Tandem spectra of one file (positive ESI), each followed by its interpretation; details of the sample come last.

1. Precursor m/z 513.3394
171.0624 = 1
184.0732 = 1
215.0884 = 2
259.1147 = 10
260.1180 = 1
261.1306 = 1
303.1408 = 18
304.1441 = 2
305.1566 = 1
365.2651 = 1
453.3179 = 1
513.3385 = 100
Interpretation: Ion C26H50NaO8+, likely [M+Na]+ of C26H50O8; structure open. A better scan would help confirm this. Confidence 0.71. Elutes at 8.7 min.
Assigned peaks: 171.0624 = C6H12NaO4+; 215.0884 = C8H16NaO5+; 259.1147 = C10H20NaO6+; 261.1306 = C10H22NaO6+; 303.1408 = C12H24NaO7+; 365.2651 = C20H38NaO4+; 453.3179 = C24H46NaO6+ (loss of C2H4O2); 513.3385 = precursor

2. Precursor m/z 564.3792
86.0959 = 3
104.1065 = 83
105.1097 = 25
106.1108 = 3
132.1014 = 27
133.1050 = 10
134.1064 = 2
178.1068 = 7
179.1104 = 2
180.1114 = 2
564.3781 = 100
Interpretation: Formula candidates: C34H50N3O4+, score 0.32. Low-mass fragments fit 132.1014 C6H14NO2+, 104.1065 C5H14NO+. Possible markers: 104.1065 (choline). Elutes at 8.9 min.

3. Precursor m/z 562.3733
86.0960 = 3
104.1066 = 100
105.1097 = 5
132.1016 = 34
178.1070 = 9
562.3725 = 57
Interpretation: Tentatively LDGCC 22:6, CCC=CCC=CCC=CCC=CCC=CCC=CCCC(=O)OCC(O)COC(OCC[N+](C)(C)C)C(=O)[O-] or a related isomer (C32H51NO7, [M+H]+). Confidence 0.66. Elutes at 8.9 min.
Ranked candidates for C32H51NO7 [M+H]+: LDGCC 22:6, CCC=CCC=CCC=CCC=CCC=CCC=CCCC(=O)OCC(O)COC(OCC[N+](C)(C)C)C(=O)[O-]: 66%; CCC=CCC=CCC=CCC=CCC=CCC=CCCC(=O)OC(CO)COC(OCC[N+](C)(C)C)C(=O)[O-] (in silico): 3%; other: 31%
Assigned peaks: 104.1066 = C5H14NO+; 132.1016 = C6H14NO2+; 178.1070 = C7H16NO4+; 562.3725 = precursor

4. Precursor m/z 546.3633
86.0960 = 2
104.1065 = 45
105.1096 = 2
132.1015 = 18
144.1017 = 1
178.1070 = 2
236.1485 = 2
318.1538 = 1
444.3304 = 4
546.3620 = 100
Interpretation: Formula candidates: C28H52NO9+, score 0.86. Assuming C28H52NO9+: main product ions: 444.3304 C24H46NO6+, 132.1015 C6H14NO2+, 104.1065 C5H14NO+. Elutes at 8.9 min.

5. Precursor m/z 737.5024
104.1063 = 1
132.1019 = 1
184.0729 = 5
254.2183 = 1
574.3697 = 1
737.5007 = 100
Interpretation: Low-mass fragments fit 132.1019 C6H14NO2+, 104.1063 C5H14NO+. Possible markers: 104.1063 (choline). Elutes at 9.0 min.

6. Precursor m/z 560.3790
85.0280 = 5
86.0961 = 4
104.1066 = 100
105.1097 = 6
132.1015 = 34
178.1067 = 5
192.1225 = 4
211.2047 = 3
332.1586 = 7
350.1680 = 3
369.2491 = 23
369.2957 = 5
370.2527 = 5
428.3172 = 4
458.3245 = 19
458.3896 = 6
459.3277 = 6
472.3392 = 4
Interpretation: Low-mass fragments fit 132.1015 C6H14NO2+, 104.1066 C5H14NO+, 85.0280 C4H5O2+. Possible markers: 104.1066 (choline). Elutes at 9.2 min.

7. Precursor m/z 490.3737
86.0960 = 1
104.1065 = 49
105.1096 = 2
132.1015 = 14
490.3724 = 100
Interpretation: Likely LDGCC 16:0, CCCCCCCCCCCCCCCC(=O)OCC(O)COC(OCC[N+](C)(C)C)C(=O)[O-] or a close isomer (C26H51NO7, [M+H]+). Confidence 0.84. Elutes at 9.2 min.
Ranked candidates for C26H51NO7 [M+H]+: LDGCC 16:0, CCCCCCCCCCCCCCCC(=O)OCC(O)COC(OCC[N+](C)(C)C)C(=O)[O-]: 84%; other: 16%
Assigned peaks: 104.1065 = C5H14NO+; 132.1015 = C6H14NO2+; 490.3724 = precursor

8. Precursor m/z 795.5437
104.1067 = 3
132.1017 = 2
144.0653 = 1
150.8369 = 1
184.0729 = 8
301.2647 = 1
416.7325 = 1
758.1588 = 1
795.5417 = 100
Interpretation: Low-mass fragments fit 144.0653 C6H10NO3+, 132.1017 C6H14NO2+, 104.1067 C5H14NO+. Possible markers: 104.1067 (choline). Elutes at 9.4 min.

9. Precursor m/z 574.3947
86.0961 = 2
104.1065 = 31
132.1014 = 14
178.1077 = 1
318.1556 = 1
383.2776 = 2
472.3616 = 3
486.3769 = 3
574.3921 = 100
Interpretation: Formula candidates: C30H56NO9+, score 0.86. Assuming C30H56NO9+: peaks explained: 486.3769 C27H52NO6+, 472.3616 C26H50NO6+, 383.2776 C22H39O5+. Elutes at 9.4 min.

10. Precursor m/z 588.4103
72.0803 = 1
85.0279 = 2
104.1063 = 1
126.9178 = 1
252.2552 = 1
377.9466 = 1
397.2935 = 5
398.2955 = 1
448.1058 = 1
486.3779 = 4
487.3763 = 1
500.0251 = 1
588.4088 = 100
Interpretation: Low-mass fragments fit 104.1063 C5H14NO+, 85.0279 C4H5O2+, 72.0803 C4H10N+. Possible markers: 104.1063 (choline). Elutes at 9.6 min.

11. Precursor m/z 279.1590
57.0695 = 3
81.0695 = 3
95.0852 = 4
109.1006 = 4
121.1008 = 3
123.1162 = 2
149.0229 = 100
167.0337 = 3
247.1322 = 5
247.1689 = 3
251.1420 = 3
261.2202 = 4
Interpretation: Ion C16H23O4+, likely [M+H]+ of C16H22O4; structure open. Confidence 0.96. Elutes at 9.7 min.
Ranked candidates for C16H22O4 [M+H]+: Dibutyl phthalate, CCCCOC(=O)c1ccccc1C(=O)OCCCC: 30%; Diisobutyl phthalate, CC(C)COC(=O)c1ccccc1C(=O)OCC(C)C: 17%; other: 53%
Assigned peaks: 149.0229 = C8H5O3+; 247.1322 = C15H19O3+ (loss of CH4O)

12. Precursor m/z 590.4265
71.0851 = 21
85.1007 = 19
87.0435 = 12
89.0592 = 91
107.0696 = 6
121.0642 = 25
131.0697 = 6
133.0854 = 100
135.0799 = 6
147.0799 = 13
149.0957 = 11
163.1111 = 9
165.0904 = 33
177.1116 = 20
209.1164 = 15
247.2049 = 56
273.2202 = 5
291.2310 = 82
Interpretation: Tentatively CCCCCCCCCc1ccc(OCCOCCOCCOCCOCCOCCOCCOCCO)cc1 or a related isomer (C31H56O9, [M+NH4]+). Class: Phenol ethers. Confidence 0.52. Elutes at 9.9 min.
Ranked candidates for C31H56O9 [M+NH4]+: CCCCCCCCCc1ccc(OCCOCCOCCOCCOCCOCCOCCOCCO)cc1: 30%; CCCCCCC(C)(C)c1ccc(OCCOCCOCCOCCOCCOCCOCCOCCO)cc1: 20%; other: 50%
Assigned peaks: 71.0851 = C5H11+; 85.1007 = C6H13+; 87.0435 = C4H7O2+; 107.0696 = C4H11O3+; 121.0642 = C8H9O+; 131.0697 = C6H11O3+; 135.0799 = C9H11O+; 147.0799 = C10H11O+; 149.0957 = C10H13O+; 163.1111 = C11H15O+; 165.0904 = C10H13O2+; 209.1164 = C12H17O3+; 247.2049 = C17H27O+; 273.2202 = C19H29O+; 291.2310 = C19H31O2+

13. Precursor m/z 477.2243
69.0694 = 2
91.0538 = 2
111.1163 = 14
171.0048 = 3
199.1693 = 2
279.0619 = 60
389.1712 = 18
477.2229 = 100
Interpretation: Tentatively CC(C)C(=O)OCC(C)(C)C(OC(=O)c1ccccc1C(=O)OCc1ccccc1)C(C)C or a related isomer (C27H34O6, [M+Na]+). Confidence 0.56. Elutes at 10.4 min.
Ranked candidates for C27H34O6 [M+Na]+: CC(C)C(=O)OCC(C)(C)C(OC(=O)c1ccccc1C(=O)OCc1ccccc1)C(C)C: 56%; CCCC(=O)OCC(C)(C)C(OC(=O)c1ccccc1C(=O)OCc1ccccc1)C(C)C: 8%; CC(C)C(=O)OC(C(C)C)C(C)(C)COC(=O)c1ccccc1C(=O)OCc1ccccc1 (in silico): 3%; other: 33%
Assigned peaks: 69.0694 = C5H9+; 111.1163 = C8H15+; 279.0619 = C15H12NaO4+; 389.1712 = C23H26NaO4+ (loss of C4H8O2); 477.2229 = precursor

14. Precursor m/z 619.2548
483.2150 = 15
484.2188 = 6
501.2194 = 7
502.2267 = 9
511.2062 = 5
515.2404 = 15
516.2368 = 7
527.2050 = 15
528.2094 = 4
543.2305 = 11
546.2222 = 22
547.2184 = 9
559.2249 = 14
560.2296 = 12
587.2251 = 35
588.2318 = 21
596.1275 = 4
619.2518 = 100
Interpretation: Ion C36H35N4O6+, likely [M+H]+ of C36H34N4O6; structure open. Elutes at 10.8 min.

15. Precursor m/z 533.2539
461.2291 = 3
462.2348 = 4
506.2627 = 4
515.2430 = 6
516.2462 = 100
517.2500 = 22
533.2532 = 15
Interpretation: Tentative composition C33H33N4O3+. Some main peaks are unassigned, so the spectrum may be mixed. Elutes at 10.8 min.

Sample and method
Source given for the study: environmental samples
Acquired on: LTQ Orbitrap Elite
Study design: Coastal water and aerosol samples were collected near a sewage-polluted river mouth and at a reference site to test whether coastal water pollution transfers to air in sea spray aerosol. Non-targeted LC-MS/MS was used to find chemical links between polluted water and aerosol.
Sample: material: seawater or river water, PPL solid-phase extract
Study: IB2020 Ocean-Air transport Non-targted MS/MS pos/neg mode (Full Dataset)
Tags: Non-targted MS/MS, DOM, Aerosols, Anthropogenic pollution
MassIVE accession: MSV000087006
